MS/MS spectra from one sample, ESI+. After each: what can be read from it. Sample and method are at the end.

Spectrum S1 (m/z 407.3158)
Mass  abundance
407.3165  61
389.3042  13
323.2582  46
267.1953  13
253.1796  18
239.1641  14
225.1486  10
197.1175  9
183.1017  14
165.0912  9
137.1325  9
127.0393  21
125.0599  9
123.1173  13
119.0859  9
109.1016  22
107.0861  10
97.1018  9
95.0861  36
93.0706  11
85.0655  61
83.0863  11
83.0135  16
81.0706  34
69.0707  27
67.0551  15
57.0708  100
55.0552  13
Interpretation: Likely formula C25H42O4 ([M+H]+, ion C25H43O4+). Confidence 0.89. Collision energy 27.5.
Peak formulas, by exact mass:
  55.0552: C4H7+
  57.0708: C4H9+
  67.0551: C5H7+
  69.0707: C5H9+
  81.0706: C6H9+
  83.0135: C4H3O2+
  83.0863: C6H11+
  85.0655: C5H9O+
  93.0706: C7H9+
  95.0861: C7H11+
  97.1018: C7H13+
  107.0861: C8H11+
  109.1016: C8H13+
  119.0859: C9H11+
  123.1173: C9H15+
  125.0599: C7H9O2+
  127.0393: C6H7O3+
  137.1325: C10H17+
  165.0912: C10H13O2+
  183.1017: C10H15O3+
  197.1175: C11H17O3+
  225.1486: C13H21O3+
  239.1641: C14H23O3+
  253.1796: C15H25O3+
  267.1953: C16H27O3+
  323.2582: C20H35O3+ loss of C5H8O
  407.3165: precursor

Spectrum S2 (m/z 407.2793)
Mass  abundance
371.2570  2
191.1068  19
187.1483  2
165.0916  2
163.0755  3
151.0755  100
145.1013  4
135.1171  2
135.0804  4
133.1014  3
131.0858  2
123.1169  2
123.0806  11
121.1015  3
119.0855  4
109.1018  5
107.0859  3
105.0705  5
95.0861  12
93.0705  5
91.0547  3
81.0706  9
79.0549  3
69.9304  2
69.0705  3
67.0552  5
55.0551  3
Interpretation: Formula candidates: C24H39O5+ 0.85. If C24H39O5+: main product ions: 191.1068 C12H15O2+, 151.0755 C9H11O2+, 145.1013 C11H13+, 135.0804 C9H11O+, 123.0806 C8H11O+, 109.1018 C8H13+, 105.0705 C8H9+, 95.0861 C7H11+, 93.0705 C7H9+, 81.0706 C6H9+, 67.0552 C5H7+. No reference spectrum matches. Collision energy 27.5.

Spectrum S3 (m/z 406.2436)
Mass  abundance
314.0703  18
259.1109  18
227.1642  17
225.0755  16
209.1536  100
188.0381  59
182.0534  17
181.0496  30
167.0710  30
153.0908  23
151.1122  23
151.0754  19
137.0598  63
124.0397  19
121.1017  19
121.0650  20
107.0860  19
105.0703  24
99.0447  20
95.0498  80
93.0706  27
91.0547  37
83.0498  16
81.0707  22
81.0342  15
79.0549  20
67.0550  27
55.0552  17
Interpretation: Best ion formula, uncertain: C19H36NO8+. Confidence 0.69. Collision energy 27.5.
Peak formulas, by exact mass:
  55.0552: C4H7+
  67.0550: C5H7+
  79.0549: C6H7+
  81.0342: C5H5O+
  81.0707: C6H9+
  83.0498: C5H7O+
  91.0547: C7H7+
  93.0706: C7H9+
  95.0498: C6H7O+
  99.0447: C5H7O2+
  105.0703: C8H9+
  107.0860: C8H11+
  121.0650: C8H9O+
  121.1017: C9H13+
  137.0598: C8H9O2+
  151.0754: C9H11O2+
  151.1122: C10H15O+
  153.0908: C9H13O2+
  167.0710: C9H11O3+
  181.0496: C9H9O4+
  209.1536: C13H21O2+
  227.1642: C13H23O3+
Ranked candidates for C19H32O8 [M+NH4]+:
  Ascleposide E, CC(=O)CCC1C2(C)COC1(C)CC(OC1OC(CO)C(O)C(O)C1O)C2 0.20
  CC(O)C1C=C2C(C)(C)CC(OC3OC(CO)C(O)C(O)C3O)CC2(C)O1 0.03
  something else 0.77

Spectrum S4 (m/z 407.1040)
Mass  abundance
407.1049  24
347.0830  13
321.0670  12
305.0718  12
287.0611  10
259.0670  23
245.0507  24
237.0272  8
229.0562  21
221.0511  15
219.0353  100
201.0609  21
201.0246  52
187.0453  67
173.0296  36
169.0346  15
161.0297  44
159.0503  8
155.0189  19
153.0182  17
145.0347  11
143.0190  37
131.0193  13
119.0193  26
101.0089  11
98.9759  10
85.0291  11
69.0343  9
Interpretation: Mass differences fit C2H4O2 to 347.0830, C6H10O5 to 245.0507. Low-mass fragments fit 153.0182 C7H5O4+. No formula scored well. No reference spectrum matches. Collision energy 27.5.

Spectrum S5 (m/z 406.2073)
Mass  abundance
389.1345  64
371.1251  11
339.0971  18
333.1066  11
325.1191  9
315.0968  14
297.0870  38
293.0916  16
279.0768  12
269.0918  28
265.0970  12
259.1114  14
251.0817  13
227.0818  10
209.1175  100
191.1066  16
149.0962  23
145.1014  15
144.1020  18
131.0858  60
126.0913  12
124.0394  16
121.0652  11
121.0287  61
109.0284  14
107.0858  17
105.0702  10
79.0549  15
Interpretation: Likely formula C18H28O9 ([M+NH4]+, ion C18H32NO9+). Confidence 0.80. Collision energy 27.5.
Peak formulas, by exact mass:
  79.0549: C6H7+
  105.0702: C8H9+
  107.0858: C8H11+
  109.0284: C6H5O2+
  121.0287: C7H5O2+
  121.0652: C8H9O+
  131.0858: C10H11+
  145.1014: C11H13+
  149.0962: C10H13O+
  191.1066: C12H15O2+
  209.1175: C12H17O3+
Ranked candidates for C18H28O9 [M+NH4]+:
  beta-Glucopyranosyl-11-hydroxyjasmonic acid, CC(C=CCC1C(=O)CCC1CC(=O)O)OC1OC(CO)C(O)C(O)C1O 0.07
  O=C(O)CC1CCC(=O)C1CC=CCCOC1C(CO)OC(O)C(O)C1O 0.04
  CC=CC(CC1C(=O)CCC1CC(=O)O)OC1OC(CO)C(O)C(O)C1O 0.04
  something else 0.85

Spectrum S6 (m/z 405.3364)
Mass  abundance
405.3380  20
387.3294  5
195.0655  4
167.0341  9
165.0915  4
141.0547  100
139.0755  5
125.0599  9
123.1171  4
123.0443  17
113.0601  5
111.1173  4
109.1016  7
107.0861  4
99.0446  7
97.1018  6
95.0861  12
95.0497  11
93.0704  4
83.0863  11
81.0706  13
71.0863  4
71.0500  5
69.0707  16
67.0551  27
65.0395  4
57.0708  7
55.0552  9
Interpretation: Best ion formula, uncertain: C26H45O3+. Confidence 0.89. Collision energy 27.5.
Peak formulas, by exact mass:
  55.0552: C4H7+
  57.0708: C4H9+
  67.0551: C5H7+
  69.0707: C5H9+
  71.0500: C4H7O+
  81.0706: C6H9+
  83.0863: C6H11+
  93.0704: C7H9+
  95.0497: C6H7O+
  95.0861: C7H11+
  97.1018: C7H13+
  99.0446: C5H7O2+
  109.1016: C8H13+
  113.0601: C6H9O2+
  123.0443: C7H7O2+
  125.0599: C7H9O2+
  139.0755: C8H11O2+
  141.0547: C7H9O3+
  405.3380: precursor

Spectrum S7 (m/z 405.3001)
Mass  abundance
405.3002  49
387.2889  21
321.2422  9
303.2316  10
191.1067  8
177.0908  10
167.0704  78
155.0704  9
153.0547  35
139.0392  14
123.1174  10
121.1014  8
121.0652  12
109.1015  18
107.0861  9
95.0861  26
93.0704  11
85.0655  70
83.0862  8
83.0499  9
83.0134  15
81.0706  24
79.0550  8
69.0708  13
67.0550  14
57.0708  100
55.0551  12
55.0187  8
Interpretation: Likely formula C25H40O4 ([M+H]+, ion C25H41O4+). Confidence 0.72. Collision energy 27.5.
Peak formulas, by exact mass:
  55.0187: C3H3O+
  55.0551: C4H7+
  57.0708: C4H9+
  67.0550: C5H7+
  69.0708: C5H9+
  79.0550: C6H7+
  81.0706: C6H9+
  83.0134: C4H3O2+
  83.0499: C5H7O+
  83.0862: C6H11+
  85.0655: C5H9O+
  93.0704: C7H9+
  95.0861: C7H11+
  107.0861: C8H11+
  109.1015: C8H13+
  121.0652: C8H9O+
  121.1014: C9H13+
  123.1174: C9H15+
  139.0392: C7H7O3+
  153.0547: C8H9O3+
  155.0704: C8H11O3+
  167.0704: C9H11O3+
  177.0908: C11H13O2+
  191.1067: C12H15O2+
  303.2316: C20H31O2+
  321.2422: C20H33O3+ loss of C5H8O
  387.2889: C25H39O3+ loss of H2O
  405.3002: precursor

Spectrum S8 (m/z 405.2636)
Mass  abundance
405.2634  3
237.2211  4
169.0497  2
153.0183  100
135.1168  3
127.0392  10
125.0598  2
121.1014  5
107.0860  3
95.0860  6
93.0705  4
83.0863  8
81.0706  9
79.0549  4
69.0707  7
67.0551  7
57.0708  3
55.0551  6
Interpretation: Likely formula C24H36O5 ([M+H]+, ion C24H37O5+). Confidence 0.84. Collision energy 27.5.
Peak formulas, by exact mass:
  55.0551: C4H7+
  67.0551: C5H7+
  69.0707: C5H9+
  81.0706: C6H9+
  83.0863: C6H11+
  93.0705: C7H9+
  95.0860: C7H11+
  121.1014: C9H13+
  127.0392: C6H7O3+
  153.0183: C7H5O4+
  405.2634: precursor
Ranked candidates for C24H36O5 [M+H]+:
  2,5,7-trihydroxy-2-[(E)-pentadec-10-enyl]-3H-chromen-4-one, CCCCC=CCCCCCCCCCC1(O)CC(=O)c2c(O)cc(O)cc2O1 0.19
  something else 0.81

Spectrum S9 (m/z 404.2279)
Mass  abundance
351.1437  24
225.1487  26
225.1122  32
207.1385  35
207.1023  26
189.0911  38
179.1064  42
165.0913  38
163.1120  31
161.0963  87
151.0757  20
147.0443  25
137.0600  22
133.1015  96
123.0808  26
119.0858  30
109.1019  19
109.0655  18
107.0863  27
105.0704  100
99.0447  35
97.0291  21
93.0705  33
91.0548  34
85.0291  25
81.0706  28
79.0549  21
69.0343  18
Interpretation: Best ion formula, uncertain: C19H34NO8+. Confidence 0.84. Collision energy 27.5.
Peak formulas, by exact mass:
  69.0343: C4H5O+
  79.0549: C6H7+
  81.0706: C6H9+
  85.0291: C4H5O2+
  91.0548: C7H7+
  93.0705: C7H9+
  97.0291: C5H5O2+
  99.0447: C5H7O2+
  105.0704: C8H9+
  107.0863: C8H11+
  109.0655: C7H9O+
  109.1019: C8H13+
  119.0858: C9H11+
  123.0808: C8H11O+
  133.1015: C10H13+
  137.0600: C8H9O2+
  147.0443: C9H7O2+
  151.0757: C9H11O2+
  161.0963: C11H13O+
  163.1120: C11H15O+
  165.0913: C10H13O2+
  179.1064: C11H15O2+
  189.0911: C12H13O2+
  207.1023: C12H15O3+
  207.1385: C13H19O2+
  225.1122: C12H17O4+
  225.1487: C13H21O3+

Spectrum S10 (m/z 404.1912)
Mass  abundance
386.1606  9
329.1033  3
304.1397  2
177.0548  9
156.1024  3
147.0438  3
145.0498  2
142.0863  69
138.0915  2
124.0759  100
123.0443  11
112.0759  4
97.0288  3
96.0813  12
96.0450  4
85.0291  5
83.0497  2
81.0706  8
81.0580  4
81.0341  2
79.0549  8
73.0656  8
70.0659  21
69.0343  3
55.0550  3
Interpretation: Best ion formula, uncertain: C18H30NO9+. Confidence 0.58. Collision energy 27.5.
Peak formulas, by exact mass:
  70.0659: C4H8N+
  73.0656: C4H9O+
  79.0549: C6H7+
  81.0706: C6H9+
  85.0291: C4H5O2+
  96.0813: C6H10N+
  123.0443: C7H7O2+
  124.0759: C7H10NO+
  142.0863: C7H12NO2+
  177.0548: C10H9O3+
Ranked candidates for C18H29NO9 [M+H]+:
  CC(=O)NC1C(OCCCCC(=O)O)OC(COC(C)=O)C(OC(C)=O)C1C 0.30
  CC(=O)NC1C(OCCCCC(=O)O)OC(COC(C)=O)C(C)C1OC(C)=O 0.05
  something else 0.65

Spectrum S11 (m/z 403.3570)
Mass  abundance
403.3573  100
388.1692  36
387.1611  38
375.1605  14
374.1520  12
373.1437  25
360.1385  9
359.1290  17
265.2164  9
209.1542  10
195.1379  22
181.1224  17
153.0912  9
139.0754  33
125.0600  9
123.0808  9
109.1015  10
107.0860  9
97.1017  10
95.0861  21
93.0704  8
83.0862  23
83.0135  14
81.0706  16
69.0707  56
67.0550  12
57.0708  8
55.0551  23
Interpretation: Best ion formula, uncertain: C27H47O2+. Confidence 0.79. Collision energy 27.5.
Peak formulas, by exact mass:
  55.0551: C4H7+
  57.0708: C4H9+
  67.0550: C5H7+
  69.0707: C5H9+
  81.0706: C6H9+
  83.0135: C4H3O2+
  83.0862: C6H11+
  93.0704: C7H9+
  95.0861: C7H11+
  97.1017: C7H13+
  107.0860: C8H11+
  109.1015: C8H13+
  123.0808: C8H11O+
  125.0600: C7H9O2+
  139.0754: C8H11O2+
  153.0912: C9H13O2+
  181.1224: C11H17O2+
  195.1379: C12H19O2+
  209.1542: C13H21O2+
  265.2164: C17H29O2+
  403.3573: precursor

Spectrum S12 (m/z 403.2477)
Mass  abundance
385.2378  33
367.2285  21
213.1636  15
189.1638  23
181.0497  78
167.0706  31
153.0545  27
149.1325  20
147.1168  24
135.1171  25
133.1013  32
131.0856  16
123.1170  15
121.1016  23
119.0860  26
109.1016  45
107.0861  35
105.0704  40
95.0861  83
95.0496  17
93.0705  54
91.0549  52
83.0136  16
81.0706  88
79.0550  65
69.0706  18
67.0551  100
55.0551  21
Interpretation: Likely formula C24H34O5 ([M+H]+, ion C24H35O5+). Confidence 0.72. Collision energy 27.5.
Peak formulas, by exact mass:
  55.0551: C4H7+
  67.0551: C5H7+
  69.0706: C5H9+
  79.0550: C6H7+
  81.0706: C6H9+
  83.0136: C4H3O2+
  91.0549: C7H7+
  93.0705: C7H9+
  95.0496: C6H7O+
  95.0861: C7H11+
  105.0704: C8H9+
  107.0861: C8H11+
  109.1016: C8H13+
  119.0860: C9H11+
  121.1016: C9H13+
  123.1170: C9H15+
  131.0856: C10H11+
  133.1013: C10H13+
  135.1171: C10H15+
  147.1168: C11H15+
  149.1325: C11H17+
  153.0545: C8H9O3+
  167.0706: C9H11O3+
  181.0497: C9H9O4+
  189.1638: C14H21+
  213.1636: C16H21+
  367.2285: C24H31O3+ loss of 2 H2O
  385.2378: C24H33O4+ loss of H2O

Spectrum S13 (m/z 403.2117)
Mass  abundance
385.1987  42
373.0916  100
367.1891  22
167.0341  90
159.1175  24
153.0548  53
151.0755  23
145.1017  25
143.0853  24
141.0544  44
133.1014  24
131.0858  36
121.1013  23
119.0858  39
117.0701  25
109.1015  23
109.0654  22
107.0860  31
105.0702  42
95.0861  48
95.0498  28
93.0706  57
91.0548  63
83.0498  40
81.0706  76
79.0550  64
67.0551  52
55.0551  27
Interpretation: Likely formula C23H30O6 ([M+H]+, ion C23H31O6+). Confidence 0.84. Collision energy 27.5.
Peak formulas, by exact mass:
  55.0551: C4H7+
  67.0551: C5H7+
  79.0550: C6H7+
  81.0706: C6H9+
  83.0498: C5H7O+
  91.0548: C7H7+
  93.0706: C7H9+
  95.0498: C6H7O+
  95.0861: C7H11+
  105.0702: C8H9+
  107.0860: C8H11+
  109.0654: C7H9O+
  109.1015: C8H13+
  117.0701: C9H9+
  119.0858: C9H11+
  121.1013: C9H13+
  131.0858: C10H11+
  133.1014: C10H13+
  141.0544: C7H9O3+
  143.0853: C11H11+
  145.1017: C11H13+
  151.0755: C9H11O2+
  153.0548: C8H9O3+
  159.1175: C12H15+
  167.0341: C8H7O4+

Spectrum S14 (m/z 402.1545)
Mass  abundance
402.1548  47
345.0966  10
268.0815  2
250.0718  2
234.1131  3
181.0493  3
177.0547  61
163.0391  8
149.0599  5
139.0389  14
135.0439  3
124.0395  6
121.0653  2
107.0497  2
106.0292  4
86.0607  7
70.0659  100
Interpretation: Best ion formula, uncertain: C21H24NO7+. Confidence 0.65. Collision energy 27.5.
Peak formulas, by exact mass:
  70.0659: C4H8N+
  86.0607: C4H8NO+
  106.0292: C6H4NO+
  124.0395: C6H6NO2+
  139.0389: C7H7O3+
  149.0599: C9H9O2+
  163.0391: C9H7O3+
  177.0547: C10H9O3+
  345.0966: C18H17O7+ loss of C3H7N
  402.1548: precursor
Ranked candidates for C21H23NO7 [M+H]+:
  Oc1cc(C2Oc3c(c(O)cc(O)c3C3CCN3C3CC3)CC2O)cc(O)c1O (in silico) 0.11
  something else 0.89

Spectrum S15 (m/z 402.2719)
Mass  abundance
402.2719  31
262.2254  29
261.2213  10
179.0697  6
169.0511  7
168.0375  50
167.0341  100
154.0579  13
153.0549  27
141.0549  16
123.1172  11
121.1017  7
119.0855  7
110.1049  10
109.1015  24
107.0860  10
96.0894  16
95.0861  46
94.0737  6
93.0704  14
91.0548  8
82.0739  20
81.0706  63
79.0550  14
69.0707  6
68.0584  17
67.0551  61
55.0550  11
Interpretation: Low-mass fragments fit 169.0511 C9H5N4+, 153.0549 C8H9O3+, 141.0549 C7H9O3+, 123.1172 C9H15+, 121.1017 C9H13+, 119.0855 C9H11+, 109.1015 C8H13+, 107.0860 C8H11+, 95.0861 C7H11+, 93.0704 C7H9+, 91.0548 C7H7+. No formula scored well. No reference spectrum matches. Collision energy 27.5.

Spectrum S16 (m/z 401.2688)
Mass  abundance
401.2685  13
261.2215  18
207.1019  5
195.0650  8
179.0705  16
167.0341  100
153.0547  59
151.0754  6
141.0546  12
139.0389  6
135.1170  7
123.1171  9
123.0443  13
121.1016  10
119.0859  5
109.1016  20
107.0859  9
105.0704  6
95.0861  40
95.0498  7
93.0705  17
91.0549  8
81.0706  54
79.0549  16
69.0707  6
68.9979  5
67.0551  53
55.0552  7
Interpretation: Tentatively CCC=CCC=CCC=CCCCCCCCC(=O)c1c(O)cc(OC)cc1O or a related isomer (C25H36O4, [M+H]+). Confidence 0.51. Collision energy 27.5.
Peak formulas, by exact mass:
  55.0552: C4H7+
  67.0551: C5H7+
  68.9979: C3HO2+
  69.0707: C5H9+
  79.0549: C6H7+
  81.0706: C6H9+
  91.0549: C7H7+
  93.0705: C7H9+
  95.0498: C6H7O+
  95.0861: C7H11+
  105.0704: C8H9+
  107.0859: C8H11+
  109.1016: C8H13+
  119.0859: C9H11+
  121.1016: C9H13+
  123.0443: C7H7O2+
  123.1171: C9H15+
  135.1170: C10H15+
  139.0389: C7H7O3+
  141.0546: C7H9O3+
  151.0754: C9H11O2+
  153.0547: C8H9O3+
  167.0341: C8H7O4+
  179.0705: C10H11O3+
  195.0650: C10H11O4+
  207.1019: C12H15O3+
  261.2215: C18H29O+
  401.2685: precursor
Ranked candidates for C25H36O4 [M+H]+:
  CCC=CCC=CCC=CCCCCCCCC(=O)c1c(O)cc(OC)cc1O 0.22
  CCC=CCC=CCC=CCCCCCCCC(=O)c1c(O)cc(O)c(C)c1O 0.05
  something else 0.73

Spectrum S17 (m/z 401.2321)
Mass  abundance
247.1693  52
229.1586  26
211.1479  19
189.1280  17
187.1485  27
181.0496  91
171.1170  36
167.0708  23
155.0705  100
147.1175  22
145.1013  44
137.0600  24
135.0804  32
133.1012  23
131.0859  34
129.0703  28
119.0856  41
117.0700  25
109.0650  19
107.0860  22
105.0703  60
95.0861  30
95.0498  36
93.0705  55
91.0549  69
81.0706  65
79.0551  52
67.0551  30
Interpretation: Likely formula C24H32O5 ([M+H]+, ion C24H33O5+). Confidence 0.76. Collision energy 27.5.
Peak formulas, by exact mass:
  67.0551: C5H7+
  79.0551: C6H7+
  81.0706: C6H9+
  91.0549: C7H7+
  93.0705: C7H9+
  95.0498: C6H7O+
  95.0861: C7H11+
  105.0703: C8H9+
  107.0860: C8H11+
  109.0650: C7H9O+
  117.0700: C9H9+
  119.0856: C9H11+
  129.0703: C10H9+
  131.0859: C10H11+
  133.1012: C10H13+
  135.0804: C9H11O+
  137.0600: C8H9O2+
  145.1013: C11H13+
  147.1175: C11H15+
  155.0705: C8H11O3+
  167.0708: C9H11O3+
  171.1170: C13H15+
  181.0496: C9H9O4+
  187.1485: C14H19+
  189.1280: C13H17O+
  211.1479: C16H19+
  229.1586: C16H21O+
  247.1693: C16H23O2+

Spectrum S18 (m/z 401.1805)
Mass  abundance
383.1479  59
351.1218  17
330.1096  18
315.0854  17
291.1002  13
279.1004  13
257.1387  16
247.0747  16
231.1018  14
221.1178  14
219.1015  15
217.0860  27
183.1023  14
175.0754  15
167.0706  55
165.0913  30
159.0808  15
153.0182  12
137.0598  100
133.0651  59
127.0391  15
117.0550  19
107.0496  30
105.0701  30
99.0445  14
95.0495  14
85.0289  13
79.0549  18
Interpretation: Best ion formula, uncertain: C19H29O9+. Confidence 0.58. Collision energy 27.5.
Peak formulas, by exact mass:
  79.0549: C6H7+
  85.0289: C4H5O2+
  95.0495: C6H7O+
  99.0445: C5H7O2+
  105.0701: C8H9+
  107.0496: C7H7O+
  117.0550: C5H9O3+
  127.0391: C6H7O3+
  133.0651: C9H9O+
  137.0598: C8H9O2+
  153.0182: C7H5O4+
  159.0808: C11H11O+
  165.0913: C10H13O2+
  167.0706: C9H11O3+
  175.0754: C11H11O2+
  183.1023: C10H15O3+
  217.0860: C13H13O3+
  219.1015: C13H15O3+
  221.1178: C13H17O3+
  257.1387: C13H21O5+

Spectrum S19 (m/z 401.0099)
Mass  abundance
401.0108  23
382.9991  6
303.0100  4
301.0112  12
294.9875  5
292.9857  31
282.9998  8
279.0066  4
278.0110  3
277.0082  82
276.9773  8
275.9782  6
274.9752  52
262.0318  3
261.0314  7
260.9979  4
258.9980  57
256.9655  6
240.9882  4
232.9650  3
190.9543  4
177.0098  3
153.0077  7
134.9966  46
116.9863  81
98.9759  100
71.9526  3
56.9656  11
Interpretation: Reads as calcium adduct ion (CaC13H15NO9S+). Confidence 0.72. Collision energy 27.5.

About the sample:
Organism listed for the study: Syzygium hancei
Mass spectrometer: Q Exactive
Data set: Reference metabolome of Syzygium hancei, several tissues, redundant spectra removed
